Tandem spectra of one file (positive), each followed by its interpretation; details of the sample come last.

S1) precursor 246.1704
83.0492 | 11 C5H7O+; 95.0494 | 12 C6H7O+; 97.0651 | 14 C6H9O+; 99.0444 | 24 C5H7O2+; 109.0651 | 24 C7H9O+; 111.0443 | 26 C6H7O2+; 113.0599 | 21 C6H9O2+; 123.0804 | 31 C8H11O+; 125.0595 | 13 C7H9O2+; 143.0702 | 18 C7H11O3+; 151.0753 | 37 C9H11O2+ (C3H13NO2 lost); 153.0547 | 14; 165.0911 | 42 C10H13O2+ (C2H11NO2 lost); 169.0862 | 22 C9H13O3+ (C3H11NO lost); 171.0654 | 16; 183.1013 | 28 C10H15O3+ (C2H9NO lost); 187.0756 | 14; 193.0854 | 31; 211.0604 | 14; 211.0962 | 53; 228.1020 | 100; 229.1076 | 36
Call: Ion C12H24NO4+, likely [M+NH4]+ of C12H20O4; structure open. This scan alone may not settle the call. Confidence 0.92. RT 193 s.

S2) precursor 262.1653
71.0729 | 50; 84.0808 | 72; 87.0919 | 47; 97.0651 | 67 C6H9O+; 99.0442 | 59 C5H7O2+; 99.1044 | 78; 111.0441 | 57 C6H7O2+; 126.0914 | 73; 129.0549 | 43 C6H9O3+; 143.1178 | 97; 157.1090 | 47; 167.0706 | 45 C9H11O3+ (C3H13NO2 lost); 181.0860 | 69 C10H13O3+ (C2H11NO2 lost); 185.0809 | 57 C9H13O4+ (C3H11NO lost); 199.0960 | 59 C10H15O4+ (C2H9NO lost); 209.0814 | 59; 209.1170 | 91 C12H17O3+ (2 H2O + NH3 lost); 213.1724 | 88; 227.0919 | 96; 227.1277 | 100 C12H19O4+ (H2O + NH3 lost); 229.1915 | 53; 230.1997 | 44
Call: Ion formula probably C12H24NO5+. Confidence 0.82. RT 193 s.

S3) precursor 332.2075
72.0807 | 15; 74.0965 | 100; 83.0492 | 13 C5H7O+; 86.0965 | 15; 95.0494 | 12 C6H7O+; 97.0649 | 18 C6H9O+; 97.1014 | 12 C7H13+; 109.0651 | 15 C7H9O+; 111.0443 | 11 C6H7O2+; 123.0803 | 13 C8H11O+; 129.0544 | 12 C6H9O3+; 137.0961 | 17 C9H13O+; 139.0750 | 15 C8H11O2+; 151.0750 | 12 C9H11O2+; 169.0860 | 12 C9H13O3+; 199.0499 | 26; 219.1019 | 11 C13H15O3+; 233.1164 | 13 C14H17O3+ (C2H13NO3 lost); 269.1384 | 12 C14H21O5+ (C2H9NO lost); 279.1227 | 27; 297.1334 | 30; 332.2077 | 98 precursor
Call: Ion formula probably C16H30NO6+. This scan alone may not settle the call. Confidence 0.88. RT 194 s.

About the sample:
Source given for the study: Cyanobacteria
MS platform: Q Exactive
Study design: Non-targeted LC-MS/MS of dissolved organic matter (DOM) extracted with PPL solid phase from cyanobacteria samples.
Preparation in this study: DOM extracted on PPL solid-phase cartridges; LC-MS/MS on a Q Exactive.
Extract: PPL solid phase extraction
Material: dissolved organic matter PPL extract
Dataset: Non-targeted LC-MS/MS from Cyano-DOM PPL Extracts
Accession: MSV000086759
